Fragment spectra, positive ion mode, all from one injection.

Scan(id="S1", precursor_mz=404.2395, charge="1+", mzs=np.array([70.066,72.082,73.085,81.034,84.045,84.081,86.097,87.100,97.029,110.072,111.045,116.071,129.103,136.076,143.118,144.102,156.078,157.098,158.118,162.077,171.113,172.117,190.087,257.187,261.145,329.150,342.135,358.132]), intensities=np.array([42,100,17,12,11,11,88,22,12,16,9,18,13,11,11,84,8,16,77,35,18,17,13,12,30,13,11,8]), ann=["C4H8N+","C4H10N+","","C5H5O+","C4H6NO+","C5H10N+","C5H12N+","","C5H5O2+","C5H8N3+","C6H7O2+","C5H10NO2+","C6H13N2O+","C8H10NO+","C7H15N2O+","C7H14NO2+","C6H10N3O2+","C7H13N2O2+","C8H16NO2+","C6H12NO4+","C8H15N2O2+","","C11H12NO2+","C13H25N2O3+","","","",""])
Interpretation: Best ion formula, uncertain: C18H34N3O7+. Retention 6.5 min.

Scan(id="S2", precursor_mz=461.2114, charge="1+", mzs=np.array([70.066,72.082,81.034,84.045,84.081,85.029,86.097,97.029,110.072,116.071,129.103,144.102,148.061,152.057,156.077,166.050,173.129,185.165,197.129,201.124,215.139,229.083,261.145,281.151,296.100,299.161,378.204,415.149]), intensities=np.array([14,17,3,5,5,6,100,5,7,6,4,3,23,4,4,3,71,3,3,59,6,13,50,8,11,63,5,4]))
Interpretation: Neutral losses: C6H10O5 to 299.161. Tentative formulas, best first: C19H30N6NaO6+ 0.55. Top candidate: [M+Na]+ of C19H30N6O6. If C19H30N6NaO6+: fragments: 296.100 C11H14N5O5+, 281.151 C14H21N2O4+, 215.139 C10H19N2O3+, 201.124 C9H17N2O3+, 173.129 C8H17N2O2+, 116.071 C5H10NO2+, 110.072 C5H8N3+, 97.029 C5H5O2+, 86.097 C5H12N+, 85.029 C4H5O2+, 84.081 C5H10N+, 84.045 C4H6NO+, 72.082 C4H10N+, 70.066 C4H8N+. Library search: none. Retention 6.5 min.

Scan(id="S3", precursor_mz=344.1124, charge="1+", mzs=np.array([70.066,72.082,84.082,86.097,97.029,110.072,116.071,126.055,129.103,130.087,144.102,145.065,157.098,171.113,173.060,173.093,175.108,182.118,183.150,191.071,201.055,201.124,209.129,211.145,212.104,219.066,247.130,344.117]), intensities=np.array([86,38,5,38,5,5,14,7,5,7,9,5,9,8,9,6,8,4,75,6,17,7,4,12,8,100,8,31]), ann=["C4H8N+","C4H10N+","C5H10N+","","C5H5O2+","","C5H10NO2+","C6H8NO2+","","C6H12NO2+","","C10H9O+","","","C11H9O2+","","","","","C11H11O3+","C12H9O3+","","","","","C12H11O4+","","C18H18NO6+ (precursor)"])
Interpretation: Best ion formula, uncertain: C18H18NO6+. Retention 6.5 min.

Scan(id="S4", precursor_mz=423.1982, charge="1+", mzs=np.array([70.066,72.082,81.034,84.082,86.097,97.029,110.072,111.044,116.071,132.103,136.076,176.071,183.150,198.113,207.112,208.061,213.124,221.129,238.072,244.119,248.177,249.124,256.081,310.178,329.151,339.155,387.176,405.173]), intensities=np.array([100,38,30,21,69,24,46,17,27,19,19,18,22,19,17,75,35,26,26,44,31,34,20,22,53,71,23,59]), ann=["C4H8N+","C4H10N+","C5H5O+","C5H10N+","C5H12N+","C5H5O2+","","C6H7O2+","C5H10NO2+","C6H14NO2+","C8H10NO+","C10H10NO2+","C10H19N2O+","C10H16NO3+","","C10H10NO4+","C10H17N2O3+","C12H17N2O2+","","C11H18NO5+","","","","","","C16H23N2O6+","",""])
Interpretation: Best ion formula, uncertain: C17H31N2O10+. This spectrum alone may not be enough to confirm it. Retention 6.5 min.

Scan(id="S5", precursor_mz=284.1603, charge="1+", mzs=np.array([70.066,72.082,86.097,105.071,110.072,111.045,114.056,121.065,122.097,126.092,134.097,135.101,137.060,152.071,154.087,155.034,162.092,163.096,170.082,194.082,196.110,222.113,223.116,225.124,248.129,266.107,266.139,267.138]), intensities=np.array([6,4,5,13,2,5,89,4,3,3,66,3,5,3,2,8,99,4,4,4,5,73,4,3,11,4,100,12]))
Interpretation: Fragments with one fitting formula: 134.097 C9H12N+, 114.056 C5H8NO2+, 111.045 C6H7O2+, 105.071 C8H9+, 86.097 C5H12N+, 70.066 C4H8N+. No formula scored well. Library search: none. Retention 6.4 min.

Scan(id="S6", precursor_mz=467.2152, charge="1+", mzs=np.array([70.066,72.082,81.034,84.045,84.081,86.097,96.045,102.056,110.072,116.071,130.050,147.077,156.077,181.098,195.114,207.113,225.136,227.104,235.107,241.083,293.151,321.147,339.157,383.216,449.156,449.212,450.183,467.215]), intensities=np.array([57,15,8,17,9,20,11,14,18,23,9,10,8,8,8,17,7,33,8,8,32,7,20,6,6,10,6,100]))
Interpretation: Fragments with one fitting formula: 156.077 C6H10N3O2+, 147.077 C5H11N2O3+, 130.050 C5H8NO3+, 116.071 C5H10NO2+, 110.072 C5H8N3+, 102.056 C4H8NO2+, 96.045 C5H6NO+, 86.097 C5H12N+, 84.081 C5H10N+, 84.045 C4H6NO+, 81.034 C5H5O+, 72.082 C4H10N+, 70.066 C4H8N+. No formula scored well. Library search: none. Retention 6.5 min.

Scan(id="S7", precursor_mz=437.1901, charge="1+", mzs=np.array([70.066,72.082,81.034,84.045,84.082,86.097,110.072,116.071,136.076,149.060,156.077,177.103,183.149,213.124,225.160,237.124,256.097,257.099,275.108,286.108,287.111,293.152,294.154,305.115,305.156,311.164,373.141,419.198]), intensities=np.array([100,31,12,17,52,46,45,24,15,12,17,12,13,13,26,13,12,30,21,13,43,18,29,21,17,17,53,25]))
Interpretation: Fragments with one fitting formula: 156.077 C6H10N3O2+, 116.071 C5H10NO2+, 110.072 C5H8N3+, 86.097 C5H12N+, 84.082 C5H10N+, 84.045 C4H6NO+, 81.034 C5H5O+, 72.082 C4H10N+, 70.066 C4H8N+. No formula scored well. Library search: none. Retention 6.4 min.

Scan(id="S8", precursor_mz=427.2555, charge="1+", mzs=np.array([70.066,72.082,73.085,81.034,84.045,84.082,86.097,110.072,111.045,111.076,116.071,120.082,129.103,130.087,147.113,149.060,154.087,156.077,157.081,213.124,235.146,253.155,270.146,295.137,383.165,409.179,409.248,427.253]), intensities=np.array([47,59,8,7,8,16,25,44,6,10,15,7,18,27,35,7,39,76,29,24,7,100,6,16,7,8,54,18]), ann=["C4H8N+","C4H10N+","","C5H5O+","C4H6NO+","C5H10N+","C5H12N+","C5H8N3+","C6H7O2+","","C5H10NO2+","C8H10N+","C6H13N2O+","C6H12NO2+","C6H15N2O2+","C9H9O2+","C8H12NO2+","C6H10N3O2+","","C10H17N2O3+","C13H19N2O2+","C13H21N2O3+","C12H20N3O4+","","","","C20H33N4O5+","C20H35N4O6+ (precursor)"])
Interpretation: Best ion formula, uncertain: C20H35N4O6+. Retention 6.4 min.

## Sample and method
Source given for the study: cereal vinegar sediment (food)
Acquired on: Q Exactive HF-X
Preparation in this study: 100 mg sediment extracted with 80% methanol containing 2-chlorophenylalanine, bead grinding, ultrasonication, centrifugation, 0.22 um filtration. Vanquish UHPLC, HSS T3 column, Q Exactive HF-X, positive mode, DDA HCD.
Material: cereal vinegar sediment
Method: positive mode, HSS T3, Q Exactive HF-X
Extract: 80% methanol
Dataset: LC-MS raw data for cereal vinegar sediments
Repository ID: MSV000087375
